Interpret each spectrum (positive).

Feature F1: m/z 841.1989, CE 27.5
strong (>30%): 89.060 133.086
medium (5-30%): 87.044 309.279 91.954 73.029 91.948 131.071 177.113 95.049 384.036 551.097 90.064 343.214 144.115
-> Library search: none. No formula scored well. By mass alone: 89.060 C4H9O2+, 87.044 C4H7O2+, 73.029 C3H5O2+. Retention time: 2.5 min.

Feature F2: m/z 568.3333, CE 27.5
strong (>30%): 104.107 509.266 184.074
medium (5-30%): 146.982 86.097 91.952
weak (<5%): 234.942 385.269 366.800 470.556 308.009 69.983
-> Likely formula C28H52NO7P ([M+Na]+, ion C28H52NNaO7P+). Class: Glycerophospholipids. Retention time: 3.1 min.
Peaks:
86.097 C5H12N+
104.107 C5H14NO+
146.982 C2H5NaO4P+
509.266 C25H43NaO7P+ (C3H9N lost)

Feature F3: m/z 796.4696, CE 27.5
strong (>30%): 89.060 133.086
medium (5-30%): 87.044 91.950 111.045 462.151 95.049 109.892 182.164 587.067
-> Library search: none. No formula scored well. By mass alone: 89.060 C4H9O2+, 87.044 C4H7O2+. Retention time: 1.5 min.

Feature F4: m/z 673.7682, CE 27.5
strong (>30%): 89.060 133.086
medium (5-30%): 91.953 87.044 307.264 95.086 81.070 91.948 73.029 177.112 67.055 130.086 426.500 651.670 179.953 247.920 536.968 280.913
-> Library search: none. No formula scored well. By mass alone: 95.086 C7H11+, 89.060 C4H9O2+, 87.044 C4H7O2+, 81.070 C6H9+, 73.029 C3H5O2+, 67.055 C5H7+. Retention time: 2.9 min.

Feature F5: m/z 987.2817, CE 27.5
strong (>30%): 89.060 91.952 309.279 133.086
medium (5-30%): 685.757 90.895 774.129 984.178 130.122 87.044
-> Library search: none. No formula scored well. By mass alone: 89.060 C4H9O2+, 87.044 C4H7O2+. Retention time: 3.2 min.

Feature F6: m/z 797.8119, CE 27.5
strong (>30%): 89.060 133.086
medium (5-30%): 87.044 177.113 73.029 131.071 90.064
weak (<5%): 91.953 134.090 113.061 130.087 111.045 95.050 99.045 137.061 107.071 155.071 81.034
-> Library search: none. No formula scored well. By mass alone: 89.060 C4H9O2+, 87.044 C4H7O2+, 73.029 C3H5O2+. Retention time: 1.2 min.

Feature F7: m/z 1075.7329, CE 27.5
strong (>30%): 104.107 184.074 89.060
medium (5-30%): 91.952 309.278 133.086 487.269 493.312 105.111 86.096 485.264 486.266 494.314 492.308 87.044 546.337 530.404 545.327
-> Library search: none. No formula scored well. By mass alone: 104.107 C5H14NO+, 89.060 C4H9O2+, 87.044 C4H7O2+, 86.096 C5H12N+. Retention time: 3.3 min.

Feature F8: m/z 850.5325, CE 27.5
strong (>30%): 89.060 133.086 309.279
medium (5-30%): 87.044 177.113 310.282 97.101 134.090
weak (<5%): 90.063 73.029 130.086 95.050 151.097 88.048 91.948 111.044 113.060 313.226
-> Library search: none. No formula scored well. By mass alone: 97.101 C7H13+, 89.060 C4H9O2+, 87.044 C4H7O2+. Retention time: 3.1 min.

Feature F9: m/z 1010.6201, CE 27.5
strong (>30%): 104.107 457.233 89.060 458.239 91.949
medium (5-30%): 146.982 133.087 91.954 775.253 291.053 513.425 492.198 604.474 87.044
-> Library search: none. No formula scored well. By mass alone: 104.107 C5H14NO+, 89.060 C4H9O2+, 87.044 C4H7O2+. Retention time: 2.5 min.

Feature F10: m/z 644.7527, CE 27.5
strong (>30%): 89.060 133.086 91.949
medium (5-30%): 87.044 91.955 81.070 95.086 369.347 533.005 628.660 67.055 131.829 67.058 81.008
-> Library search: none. No formula scored well. By mass alone: 95.086 C7H11+, 89.060 C4H9O2+, 87.044 C4H7O2+, 81.070 C6H9+, 67.055 C5H7+. The spectrum may be mixed. Retention time: 2.9 min.

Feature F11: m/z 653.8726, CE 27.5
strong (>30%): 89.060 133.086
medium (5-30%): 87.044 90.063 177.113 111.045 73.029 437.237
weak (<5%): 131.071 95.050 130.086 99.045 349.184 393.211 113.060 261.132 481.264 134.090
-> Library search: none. No formula scored well. By mass alone: 89.060 C4H9O2+, 87.044 C4H7O2+, 73.029 C3H5O2+. Retention time: 1.2 min.

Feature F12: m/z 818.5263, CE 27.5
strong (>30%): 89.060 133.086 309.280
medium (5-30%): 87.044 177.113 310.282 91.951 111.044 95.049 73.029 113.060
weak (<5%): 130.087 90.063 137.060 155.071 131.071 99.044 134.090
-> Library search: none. No formula scored well. By mass alone: 89.060 C4H9O2+, 87.044 C4H7O2+, 73.029 C3H5O2+. The spectrum may be mixed. Retention time: 3.5 min.

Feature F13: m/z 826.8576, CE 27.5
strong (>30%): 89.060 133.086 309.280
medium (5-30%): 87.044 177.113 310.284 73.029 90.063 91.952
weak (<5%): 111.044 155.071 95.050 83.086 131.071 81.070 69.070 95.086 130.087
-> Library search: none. No formula scored well. By mass alone: 89.060 C4H9O2+, 87.044 C4H7O2+, 73.029 C3H5O2+. The spectrum may be mixed. Retention time: 3.1 min.

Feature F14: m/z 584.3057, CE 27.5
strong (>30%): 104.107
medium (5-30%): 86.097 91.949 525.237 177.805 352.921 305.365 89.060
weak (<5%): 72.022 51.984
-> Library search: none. Candidate ion formulas, none certain: C29H46NO11+ (score 0.21, explains 64%). Losses from the precursor: C3H9N to 525.237. By mass alone: 104.107 C5H14NO+, 89.060 C4H9O2+, 86.097 C5H12N+. Retention time: 3.0 min.

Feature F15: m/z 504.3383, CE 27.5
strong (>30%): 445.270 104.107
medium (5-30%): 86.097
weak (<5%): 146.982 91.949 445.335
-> A weak lead: LPC O-16:0, C24H52NO6P, [M+Na]+. Retention time: 3.6 min.
Peaks:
86.097 C5H12N+
104.107 C5H14NO+
445.270 C21H43NaO6P+ (C3H9N lost)

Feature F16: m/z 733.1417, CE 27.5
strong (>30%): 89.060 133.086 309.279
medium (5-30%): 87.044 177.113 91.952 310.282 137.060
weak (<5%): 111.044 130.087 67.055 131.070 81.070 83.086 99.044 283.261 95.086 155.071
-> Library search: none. No formula scored well. By mass alone: 89.060 C4H9O2+, 87.044 C4H7O2+. Retention time: 3.2 min.

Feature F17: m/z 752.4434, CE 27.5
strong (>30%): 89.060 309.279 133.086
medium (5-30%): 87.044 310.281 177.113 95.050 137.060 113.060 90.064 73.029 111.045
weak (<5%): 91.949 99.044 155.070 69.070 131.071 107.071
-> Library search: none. Candidate ion formulas, none certain: C36H66NO15+ (score 0.16, explains 88%); C40H67NO10P+ (score 0.10, explains 93%). By mass alone: 89.060 C4H9O2+, 87.044 C4H7O2+, 73.029 C3H5O2+. The spectrum may be mixed. Retention time: 3.6 min.

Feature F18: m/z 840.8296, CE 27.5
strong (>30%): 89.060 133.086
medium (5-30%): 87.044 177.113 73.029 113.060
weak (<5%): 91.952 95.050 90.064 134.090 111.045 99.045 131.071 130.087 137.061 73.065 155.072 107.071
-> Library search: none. No formula scored well. By mass alone: 89.060 C4H9O2+, 87.044 C4H7O2+, 73.029 C3H5O2+. The spectrum may be mixed. Retention time: 1.2 min.

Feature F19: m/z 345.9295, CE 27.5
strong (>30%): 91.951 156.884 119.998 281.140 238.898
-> Reads as inorganic or metal-containing ion. Retention time: 1.2 min.

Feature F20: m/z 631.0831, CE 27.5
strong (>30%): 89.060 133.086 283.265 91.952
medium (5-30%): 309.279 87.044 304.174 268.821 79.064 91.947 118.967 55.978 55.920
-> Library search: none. No formula scored well. By mass alone: 89.060 C4H9O2+, 87.044 C4H7O2+. Retention time: 3.2 min.

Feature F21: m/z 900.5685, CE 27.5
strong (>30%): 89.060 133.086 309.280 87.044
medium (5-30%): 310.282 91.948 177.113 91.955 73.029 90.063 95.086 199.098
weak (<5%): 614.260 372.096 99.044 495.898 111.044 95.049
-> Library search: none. No formula scored well. By mass alone: 95.086 C7H11+, 89.060 C4H9O2+, 87.044 C4H7O2+, 73.029 C3H5O2+. The spectrum may be mixed. Retention time: 3.2 min.

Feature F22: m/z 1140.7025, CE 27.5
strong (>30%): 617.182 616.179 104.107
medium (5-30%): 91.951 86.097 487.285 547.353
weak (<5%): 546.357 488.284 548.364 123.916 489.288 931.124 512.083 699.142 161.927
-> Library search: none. No formula scored well. By mass alone: 104.107 C5H14NO+, 86.097 C5H12N+. The spectrum may be mixed. Retention time: 4.0 min.

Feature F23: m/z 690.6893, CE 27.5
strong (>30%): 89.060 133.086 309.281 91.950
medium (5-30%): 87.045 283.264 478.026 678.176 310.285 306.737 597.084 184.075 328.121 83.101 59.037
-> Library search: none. No formula scored well. By mass alone: 89.060 C4H9O2+, 87.045 C4H7O2+. The spectrum may be mixed. Retention time: 2.9 min.

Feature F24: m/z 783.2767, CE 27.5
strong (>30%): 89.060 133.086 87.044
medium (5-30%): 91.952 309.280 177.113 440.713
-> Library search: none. No formula scored well. By mass alone: 89.060 C4H9O2+, 87.044 C4H7O2+. Retention time: 2.6 min.

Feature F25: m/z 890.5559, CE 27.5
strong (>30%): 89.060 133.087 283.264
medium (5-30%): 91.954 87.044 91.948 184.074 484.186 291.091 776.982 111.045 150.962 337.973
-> Ion formula probably C42H86NO14P2+. Another ion of the same compound would help confirm this. Retention time: 3.0 min.
Peaks:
87.044 C4H7O2+
89.060 C4H9O2+
111.045 C6H7O2+
133.087 C6H13O3+
184.074 C5H15NO4P+
283.264 C18H35O2+

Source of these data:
Mass spectrometer: Thermo Q Exactive Orbitrap
Run type: pooled QC
Sample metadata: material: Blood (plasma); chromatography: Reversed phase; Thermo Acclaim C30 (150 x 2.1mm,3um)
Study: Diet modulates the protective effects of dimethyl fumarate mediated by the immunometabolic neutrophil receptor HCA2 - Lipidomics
